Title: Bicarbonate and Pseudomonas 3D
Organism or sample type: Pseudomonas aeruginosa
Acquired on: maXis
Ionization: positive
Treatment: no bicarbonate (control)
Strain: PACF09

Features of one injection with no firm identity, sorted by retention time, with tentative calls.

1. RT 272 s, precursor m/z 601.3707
87.1074 <24>
130.0682 <26>
141.1039 <50>
159.0925 <19> C10H11N2+
170.0685 <16> C7H10N2O3+•
187.0857 <28> C11H11N2O+
188.8823 <18>
189.1237 <28> C8H17N2O3+
197.0751 <16>
227.1730 <22>
272.1753 <68> C16H22N3O+
273.2255 <17>
280.9751 <16>
300.1727 <100> C22H22N+
301.1740 <40>
302.2247 <20> C20H30O2+•
413.2521 <54>
567.0748 <16>
What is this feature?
Ion formula probably C31H49N6O6+.
Structure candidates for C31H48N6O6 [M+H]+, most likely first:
  CC(C)CC(N)C(=O)NC(Cc1c[nH]c2ccccc12)C(=O)NCC(=O)NC(CC(C)C)C(=O)NC(CC(C)C)C(=O)O 6%
  CC(C)CC(N)C(=O)NC(Cc1c[nH]c2ccccc12)C(=O)NC(CC(C)C)C(=O)NC(CC(C)C)C(=O)NCC(=O)O (in silico) 3%
  CCC(C)C(NC(=O)C(Cc1c[nH]c2ccccc12)NC(=O)C(N)CC(C)C)C(=O)NC(C(=O)NCC(=O)O)C(C)CC (in silico) 3%
  none of these 88%

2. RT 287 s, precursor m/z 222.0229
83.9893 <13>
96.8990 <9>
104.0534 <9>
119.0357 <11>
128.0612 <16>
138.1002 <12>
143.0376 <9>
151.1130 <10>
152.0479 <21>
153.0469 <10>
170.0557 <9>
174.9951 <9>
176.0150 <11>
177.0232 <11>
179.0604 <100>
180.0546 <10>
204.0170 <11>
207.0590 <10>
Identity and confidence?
Ion formula probably C10H8NO3S+. The call may need more than this one scan. Much of the strong signal is not assigned to this ion.

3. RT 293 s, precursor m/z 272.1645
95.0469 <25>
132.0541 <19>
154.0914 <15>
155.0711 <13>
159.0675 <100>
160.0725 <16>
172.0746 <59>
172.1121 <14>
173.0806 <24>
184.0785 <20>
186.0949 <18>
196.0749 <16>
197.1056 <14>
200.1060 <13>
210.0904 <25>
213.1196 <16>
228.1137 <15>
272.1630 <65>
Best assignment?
Likely formula C17H21NO2 ([M+H]+, ion C17H22NO2+).
